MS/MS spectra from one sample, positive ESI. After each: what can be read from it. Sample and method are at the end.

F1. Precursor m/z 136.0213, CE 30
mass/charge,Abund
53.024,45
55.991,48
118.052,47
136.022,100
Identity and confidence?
Best ion formula, uncertain: C7H6NS+. Some main peaks are unassigned, so the spectrum may be mixed. It comes off at 0.3 min.

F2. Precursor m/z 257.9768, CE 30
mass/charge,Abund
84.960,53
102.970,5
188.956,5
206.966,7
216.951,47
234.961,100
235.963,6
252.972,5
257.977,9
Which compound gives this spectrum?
Likely inorganic or metal-containing ion. (p = 0.80). It comes off at 0.7 min.

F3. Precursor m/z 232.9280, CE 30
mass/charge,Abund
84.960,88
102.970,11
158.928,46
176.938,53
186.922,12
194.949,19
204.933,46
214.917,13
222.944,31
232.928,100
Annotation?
Likely inorganic or metal-containing ion. (p = 0.80). It comes off at 0.7 min.

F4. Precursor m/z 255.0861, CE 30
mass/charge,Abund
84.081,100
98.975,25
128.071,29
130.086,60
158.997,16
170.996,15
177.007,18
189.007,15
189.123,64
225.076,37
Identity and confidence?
Precursor loses CH2O to 225.076. Low-mass fragments fit 84.081 C5H10N+. Commonly read as 84.081 (lysine or pipecolate immonium), though other structures fit. No formula scored well. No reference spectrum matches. It comes off at 0.7 min.

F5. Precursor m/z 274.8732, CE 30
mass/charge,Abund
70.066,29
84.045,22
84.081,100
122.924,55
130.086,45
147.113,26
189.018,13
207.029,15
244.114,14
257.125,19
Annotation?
Low-mass fragments fit 70.066 C4H8N+. Commonly read as 70.066 (proline immonium), though other structures fit. No formula scored well. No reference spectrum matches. It comes off at 0.8 min.

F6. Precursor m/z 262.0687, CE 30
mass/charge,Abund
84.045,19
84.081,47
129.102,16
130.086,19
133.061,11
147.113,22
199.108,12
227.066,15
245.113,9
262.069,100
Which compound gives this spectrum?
Ion formula C8H17KNO6+; adduct and structure open. Another ion of the same compound would help confirm this. It comes off at 0.8 min.

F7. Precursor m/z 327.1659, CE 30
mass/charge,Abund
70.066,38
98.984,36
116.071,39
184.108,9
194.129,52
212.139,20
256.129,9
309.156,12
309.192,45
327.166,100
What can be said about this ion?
Best ion formula, uncertain: C14H23N4O5+. Another ion of the same compound would help confirm this. (p = 0.88). It comes off at 0.9 min.
Fragment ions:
  327.166: C14H23N4O5+ precursor
  309.156: C14H21N4O4+
  256.129: C11H18N3O4+
  212.139: C10H18N3O2+
  194.129: C10H16N3O+
  184.108: C8H14N3O2+
  116.071: C5H10NO2+
  70.066: C4H8N+

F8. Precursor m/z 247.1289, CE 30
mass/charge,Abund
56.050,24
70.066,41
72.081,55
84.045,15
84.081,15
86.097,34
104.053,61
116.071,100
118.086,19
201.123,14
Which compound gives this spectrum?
Tentatively H-glu-val-oh, CC(C)C(NC(=O)C(N)CCC(=O)O)C(=O)O or a related isomer (C10H18N2O5, [M+H]+). Class: Carboxylic acids and derivatives. A better scan would help confirm this. (p = 0.52) The spectrum may be mixed. It comes off at 1.0 min.
Ranked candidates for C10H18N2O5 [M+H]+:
  H-glu-val-oh, CC(C)C(NC(=O)C(N)CCC(=O)O)C(=O)O 38%
  gamma-glutamylvaline, CC(C)C(NC(=O)CCC(N)C(=O)O)C(=O)O 10%
  something else 52%
Fragment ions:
  201.123: C9H17N2O3+
  118.086: C5H12NO2+
  116.071: C5H10NO2+
  86.097: C5H12N+
  84.081: C5H10N+
  84.045: C4H6NO+
  72.081: C4H10N+
  70.066: C4H8N+
  56.050: C3H6N+

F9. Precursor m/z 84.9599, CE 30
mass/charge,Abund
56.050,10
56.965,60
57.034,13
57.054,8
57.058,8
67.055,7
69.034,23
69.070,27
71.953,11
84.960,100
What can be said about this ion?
Precursor loses CO to 56.965. No formula scored well. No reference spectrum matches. It comes off at 1.1 min.

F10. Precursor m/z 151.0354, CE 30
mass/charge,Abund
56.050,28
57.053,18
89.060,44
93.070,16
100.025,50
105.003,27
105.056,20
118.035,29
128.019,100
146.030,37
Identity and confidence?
Reads as magnesium adduct ion (MgC5H7N2O2+). (p = 0.60) The spectrum may be mixed. It comes off at 1.1 min.

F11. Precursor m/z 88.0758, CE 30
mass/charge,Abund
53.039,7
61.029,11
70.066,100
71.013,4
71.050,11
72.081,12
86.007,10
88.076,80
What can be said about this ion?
Ion C4H10NO+, likely [M+H]+ of C4H9NO; structure open. (p = 0.90). It comes off at 1.1 min.
Fragment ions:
  88.076: C4H10NO+ precursor
  71.050: C4H7O+
  70.066: C4H8N+
  53.039: C4H5+

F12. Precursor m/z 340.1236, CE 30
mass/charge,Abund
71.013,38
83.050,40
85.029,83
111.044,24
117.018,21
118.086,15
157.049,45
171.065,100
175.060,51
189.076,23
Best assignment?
Ion C12H22NO10+, likely [M+NH4]+ of C12H18O10; structure open. (p = 0.73). It comes off at 1.2 min.
Ranked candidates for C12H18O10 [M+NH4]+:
  Lepidimoic acid, CC1OC(O)C(OC2OC(C(=O)O)=CC(O)C2O)C(O)C1O 17%
  CC(O)C(O)C(O)C(C=O)OC1OC(C(=O)O)=CC(O)C1O 3%
  something else 80%
Fragment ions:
  189.076: C8H13O5+
  175.060: C7H11O5+
  171.065: C8H11O4+
  157.049: C7H9O4+
  117.018: C4H5O4+
  111.044: C6H7O2+
  85.029: C4H5O2+
  83.050: C5H7O+
  71.013: C3H3O2+

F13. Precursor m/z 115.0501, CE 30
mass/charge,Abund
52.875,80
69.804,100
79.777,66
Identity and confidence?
Best ion formula, uncertain: C4H7N2O2+. A better scan would help confirm this. Some main peaks are unassigned, so the spectrum may be mixed. It comes off at 1.3 min.

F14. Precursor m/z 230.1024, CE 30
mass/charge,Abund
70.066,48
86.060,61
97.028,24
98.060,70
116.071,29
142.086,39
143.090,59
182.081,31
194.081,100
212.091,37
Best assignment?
Best ion formula, uncertain: C10H16NO5+. (p = 0.74) The spectrum may be mixed. It comes off at 1.4 min.
Fragment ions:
  212.091: C10H14NO4+
  194.081: C10H12NO3+
  182.081: C9H12NO3+
  142.086: C7H12NO2+
  116.071: C5H10NO2+
  98.060: C5H8NO+
  97.028: C5H5O2+
  86.060: C4H8NO+
  70.066: C4H8N+

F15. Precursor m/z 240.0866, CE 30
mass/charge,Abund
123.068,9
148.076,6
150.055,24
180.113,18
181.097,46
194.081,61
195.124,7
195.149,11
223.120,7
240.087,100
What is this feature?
Best ion formula, uncertain: C11H14NO5+. Class: Carboxylic acids and derivatives. (p = 0.85) The spectrum may be mixed. It comes off at 1.4 min.
Ranked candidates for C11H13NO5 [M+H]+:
  CC(C(=O)O)N1C(=O)C2C3CCC(O3)C2C1=O 19%
  something else 81%
Fragment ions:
  240.087: C11H14NO5+ precursor
  194.081: C10H12NO3+
  150.055: C8H8NO2+
  148.076: C9H10NO+
  123.068: C7H9NO+•

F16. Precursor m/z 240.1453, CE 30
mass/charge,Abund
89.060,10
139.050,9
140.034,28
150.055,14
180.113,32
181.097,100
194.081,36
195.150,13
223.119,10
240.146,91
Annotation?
Best ion formula, uncertain: C10H18N5O2+. (p = 0.55) The spectrum may be mixed. It comes off at 1.4 min.
Fragment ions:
  240.146: C10H18N5O2+ precursor
  223.119: C10H15N4O2+
  181.097: C9H13N2O2+
  180.113: C9H14N3O+
  150.055: C8H8NO2+
  139.050: C6H7N2O2+

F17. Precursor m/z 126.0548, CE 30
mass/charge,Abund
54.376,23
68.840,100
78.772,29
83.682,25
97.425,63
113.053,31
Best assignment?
Best ion formula, uncertain: C6H8NO2+. May be an in-source fragment. Some main peaks are unassigned, so the spectrum may be mixed. It comes off at 1.5 min.

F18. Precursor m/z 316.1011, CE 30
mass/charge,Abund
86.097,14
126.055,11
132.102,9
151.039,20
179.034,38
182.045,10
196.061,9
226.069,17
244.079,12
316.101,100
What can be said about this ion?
Likely N-Acetylmuramic Acid, CC(=O)NC1C(O)OC(CO)C(O)C1OC(C)C(=O)O or a close isomer (C11H19NO8, [M+Na]+). (p = 0.75). It comes off at 1.5 min.
Ranked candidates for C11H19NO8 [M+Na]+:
  N-Acetylmuramic Acid, CC(=O)NC1C(O)OC(CO)C(O)C1OC(C)C(=O)O 50%
  CC(=O)NC1C(O)OC(CO)C(O)C1OC(=O)C(C)O 3%
  something else 47%
Fragment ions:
  316.101: C11H19NNaO8+ precursor
  244.079: C8H15NNaO6+
  226.069: C8H13NNaO5+
  196.061: C9H10NO4+
  182.045: C8H8NO4+
  179.034: C9H7O4+
  151.039: C8H7O3+
  132.102: C6H14NO2+
  126.055: C6H8NO2+
  86.097: C5H12N+

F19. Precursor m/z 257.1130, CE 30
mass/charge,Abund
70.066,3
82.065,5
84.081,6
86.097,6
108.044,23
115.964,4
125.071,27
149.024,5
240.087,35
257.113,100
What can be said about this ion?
[M+H]+ of C11H16N2O5; best candidate, uncertain: 1-(beta-Ribofuranosyl)-1,4-dihydronicotinamide, NC(=O)C1=CN(C2OC(CO)C(O)C2O)C=CC1. (p = 0.55). It comes off at 1.5 min.
Ranked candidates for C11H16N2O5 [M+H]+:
  1-(beta-Ribofuranosyl)-1,4-dihydronicotinamide, NC(=O)C1=CN(C2OC(CO)C(O)C2O)C=CC1 55%
  NC(=O)C1=CN(C2(O)COC(CO)C2O)C=CC1 3%
  something else 42%
Fragment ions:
  257.113: C11H17N2O5+ precursor
  240.087: C11H14NO5+
  149.024: C8H5O3+
  125.071: C6H9N2O+
  108.044: C6H6NO+
  86.097: C5H12N+
  84.081: C5H10N+
  82.065: C5H8N+
  70.066: C4H8N+

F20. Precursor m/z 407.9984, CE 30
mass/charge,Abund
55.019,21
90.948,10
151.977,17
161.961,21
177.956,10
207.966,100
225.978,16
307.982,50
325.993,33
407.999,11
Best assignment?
Likely inorganic or metal-containing ion. (p = 0.80). It comes off at 1.5 min.

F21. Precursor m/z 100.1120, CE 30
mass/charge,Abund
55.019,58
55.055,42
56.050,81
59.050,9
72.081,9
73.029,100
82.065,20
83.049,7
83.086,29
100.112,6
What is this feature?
Ion formula C6H14N+; adduct and structure open. A better scan would help confirm this. The spectrum may be mixed. It comes off at 1.5 min.

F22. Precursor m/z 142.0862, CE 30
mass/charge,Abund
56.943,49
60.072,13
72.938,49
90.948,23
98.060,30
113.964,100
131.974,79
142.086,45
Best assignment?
Best ion formula, uncertain: C7H12NO2+. Some main peaks are unassigned, so the spectrum may be mixed. The spectrum may be mixed. It comes off at 1.6 min.

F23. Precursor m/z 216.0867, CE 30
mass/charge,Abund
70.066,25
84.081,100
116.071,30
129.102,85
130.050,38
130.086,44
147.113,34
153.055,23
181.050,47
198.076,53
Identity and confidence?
Ion C9H14NO5+, likely [M+H]+ of C9H13NO5; structure open. (p = 0.89). It comes off at 1.6 min.
Fragment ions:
  198.076: C9H12NO4+
  181.050: C9H9O4+
  153.055: C8H9O3+
  130.086: C6H12NO2+
  130.050: C5H8NO3+
  116.071: C5H10NO2+
  84.081: C5H10N+
  70.066: C4H8N+

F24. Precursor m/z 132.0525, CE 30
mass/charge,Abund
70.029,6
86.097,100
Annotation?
Low-mass fragments fit 70.029 C3H4NO+. No formula scored well. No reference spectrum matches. The spectrum may be mixed. It comes off at 1.6 min.

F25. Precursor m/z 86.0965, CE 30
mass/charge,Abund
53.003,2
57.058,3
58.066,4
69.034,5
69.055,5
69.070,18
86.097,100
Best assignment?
Ion C5H12N+, likely [M+H]+ of C5H11N; structure open. (p = 0.78). It comes off at 1.6 min.
Ranked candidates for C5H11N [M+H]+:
  pentan-2-imine, CCCC(C)=N 6%
  Piperidine, C1CCNCC1 6%
  something else 88%
Fragment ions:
  86.097: C5H12N+ precursor
  69.070: C5H9+
  58.066: C3H8N+

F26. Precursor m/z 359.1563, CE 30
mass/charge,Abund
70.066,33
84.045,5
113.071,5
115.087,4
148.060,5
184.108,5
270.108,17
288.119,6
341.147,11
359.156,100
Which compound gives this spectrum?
Best ion formula, uncertain: C14H23N4O7+. (p = 0.87). It comes off at 1.8 min.
Fragment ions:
  359.156: C14H23N4O7+ precursor
  341.147: C14H21N4O6+
  288.119: C11H18N3O6+
  270.108: C11H16N3O5+
  184.108: C8H14N3O2+
  148.060: C5H10NO4+
  115.087: C5H11N2O+
  113.071: C5H9N2O+
  84.045: C4H6NO+
  70.066: C4H8N+

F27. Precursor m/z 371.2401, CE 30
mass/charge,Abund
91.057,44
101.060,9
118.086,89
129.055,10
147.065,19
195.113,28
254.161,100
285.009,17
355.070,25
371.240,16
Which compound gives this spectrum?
Low-mass fragments fit 147.065 C6H11O4+, 129.055 C6H9O3+, 118.086 C5H12NO2+, 101.060 C5H9O2+. No formula scored well. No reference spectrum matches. The spectrum may be mixed. It comes off at 1.9 min.

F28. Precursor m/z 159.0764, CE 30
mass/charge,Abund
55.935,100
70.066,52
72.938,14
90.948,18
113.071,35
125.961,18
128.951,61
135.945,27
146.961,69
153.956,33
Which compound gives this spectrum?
Likely inorganic or metal-containing ion. (p = 0.80) The spectrum may be mixed. It comes off at 1.9 min.

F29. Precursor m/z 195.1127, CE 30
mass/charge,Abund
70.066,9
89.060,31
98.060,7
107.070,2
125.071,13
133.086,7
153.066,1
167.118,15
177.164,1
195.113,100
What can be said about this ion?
Best ion formula, uncertain: C10H15N2O2+. (p = 0.88) The spectrum may be mixed. It comes off at 1.9 min.
Ranked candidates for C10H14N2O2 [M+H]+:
  O=C1C2CCCN2C(=O)C2CCCN12 17%
  something else 83%
Fragment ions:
  195.113: C10H15N2O2+ precursor
  167.118: C9H15N2O+
  153.066: C7H9N2O2+
  125.071: C6H9N2O+
  98.060: C5H8NO+
  70.066: C4H8N+

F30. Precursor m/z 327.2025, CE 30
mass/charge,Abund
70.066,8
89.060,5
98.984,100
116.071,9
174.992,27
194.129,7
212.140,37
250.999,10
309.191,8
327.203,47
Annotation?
Low-mass fragments fit 116.071 C5H10NO2+, 89.060 C4H9O2+, 70.066 C4H8N+. No formula scored well. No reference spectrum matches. The spectrum may be mixed. It comes off at 1.9 min.

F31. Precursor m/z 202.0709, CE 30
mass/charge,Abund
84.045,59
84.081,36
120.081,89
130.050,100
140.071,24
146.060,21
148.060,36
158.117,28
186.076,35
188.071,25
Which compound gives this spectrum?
Ion C8H12NO5+, likely [M+H]+ of C8H11NO5; structure open. (p = 0.82) The spectrum may be mixed. It comes off at 2.0 min.
Ranked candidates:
  2-(prop-2-enoylamino)pentanedioic acid, C=CC(=O)NC(CCC(=O)O)C(=O)O as [M+H]+ 46%
  2-(3-hydroxypropanoylamino)pentanedioic acid, O=C(O)CCC(NC(=O)CCO)C(=O)O as [M+H-H2O]+ (in silico) 3%
  something else 51%
Fragment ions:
  148.060: C5H10NO4+
  140.071: C7H10NO2+
  130.050: C5H8NO3+
  84.081: C5H10N+
  84.045: C4H6NO+

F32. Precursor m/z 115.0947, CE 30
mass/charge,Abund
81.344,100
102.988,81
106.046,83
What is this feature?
Best ion formula, uncertain: C6H12NO+. What was isolated is the M+1 isotope of that ion. The spectrum may be mixed. It comes off at 2.2 min.

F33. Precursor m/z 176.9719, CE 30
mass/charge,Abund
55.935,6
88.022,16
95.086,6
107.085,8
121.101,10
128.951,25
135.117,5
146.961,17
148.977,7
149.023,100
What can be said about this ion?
Likely inorganic or metal-containing ion. (p = 0.80). It comes off at 2.3 min.

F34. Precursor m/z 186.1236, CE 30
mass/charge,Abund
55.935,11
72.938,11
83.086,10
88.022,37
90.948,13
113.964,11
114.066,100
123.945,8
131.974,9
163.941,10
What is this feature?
Low-mass fragments fit 114.066 C4H8N3O+, 83.086 C6H11+. No formula scored well. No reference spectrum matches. It comes off at 2.5 min.

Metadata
Acquired on: Thermo Scientific Q Exactive Plus
